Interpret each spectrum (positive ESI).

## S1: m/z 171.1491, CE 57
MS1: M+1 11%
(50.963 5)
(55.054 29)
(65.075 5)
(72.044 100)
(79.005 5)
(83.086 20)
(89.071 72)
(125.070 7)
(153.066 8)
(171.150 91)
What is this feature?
Ion C9H19N2O+, likely [M+H]+ of C9H18N2O; structure open. Confidence 0.88. Retention 502 s.
Assigned peaks: 55.054 C4H7+ | 72.044 C3H6NO+ loss of C6H13N | 83.086 C6H11+ loss of C3H8N2O | 89.071 C3H9N2O+ loss of C6H10 | 171.150 C9H19N2O+ precursor
Ranked candidates for C9H18N2O [M+H]+: 3-Cyclohexyl-1,1-dimethylurea, CN(C)C(=O)NC1CCCCC1 (0.27) | none of these (0.73)

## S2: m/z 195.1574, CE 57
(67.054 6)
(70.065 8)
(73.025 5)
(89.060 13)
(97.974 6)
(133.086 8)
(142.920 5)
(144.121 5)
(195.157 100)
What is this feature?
Ion formula C12H20NO+; adduct and structure open. What was isolated is the M+1 isotope of that ion. The spectrum may be mixed. Retention 498 s.

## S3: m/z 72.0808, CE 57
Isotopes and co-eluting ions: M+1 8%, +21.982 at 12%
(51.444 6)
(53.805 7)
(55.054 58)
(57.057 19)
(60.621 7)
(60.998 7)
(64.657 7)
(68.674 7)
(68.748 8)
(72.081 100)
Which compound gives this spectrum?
Ion formula C4H10N+; adduct and structure open. May be an in-source fragment. Retention 499 s.

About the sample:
MS platform: Thermo Q Exactive HF hybrid Orbitrap
Sample: run type: blank
Data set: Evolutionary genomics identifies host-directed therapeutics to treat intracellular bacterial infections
